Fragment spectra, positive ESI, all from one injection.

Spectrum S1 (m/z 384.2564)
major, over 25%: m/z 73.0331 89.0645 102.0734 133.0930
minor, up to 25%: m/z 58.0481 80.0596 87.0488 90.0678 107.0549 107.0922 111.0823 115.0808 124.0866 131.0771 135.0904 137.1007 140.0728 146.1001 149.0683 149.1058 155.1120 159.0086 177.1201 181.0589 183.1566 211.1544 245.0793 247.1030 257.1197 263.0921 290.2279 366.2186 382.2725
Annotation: Small ions: 140.0728 C7H10NO2+, 111.0823 C7H11O+. Retention time: 3.6 min.

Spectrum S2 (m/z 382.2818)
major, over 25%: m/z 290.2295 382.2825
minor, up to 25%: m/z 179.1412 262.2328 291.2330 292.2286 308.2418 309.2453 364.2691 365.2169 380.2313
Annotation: No annotation. Retention time: 4.1 min.

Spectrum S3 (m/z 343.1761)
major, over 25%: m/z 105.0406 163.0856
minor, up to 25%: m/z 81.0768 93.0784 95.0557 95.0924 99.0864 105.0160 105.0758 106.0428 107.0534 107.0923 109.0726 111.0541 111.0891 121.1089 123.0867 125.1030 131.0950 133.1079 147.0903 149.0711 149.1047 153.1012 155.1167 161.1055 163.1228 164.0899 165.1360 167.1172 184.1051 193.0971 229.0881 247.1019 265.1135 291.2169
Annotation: Ranked ion formulas (unconfirmed): C18H23N4O3+ (83% of fragment height). Retention time: 4.2 min.

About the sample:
Sample origin: Homo sapiens
Acquired on: maXis
Preparation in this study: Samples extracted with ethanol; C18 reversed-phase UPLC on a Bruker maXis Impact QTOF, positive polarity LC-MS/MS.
Material: oral cavity swab
Method: C18 RP-UPLC maXis Impact positive mode
Clinical group: healthy late preterm infant
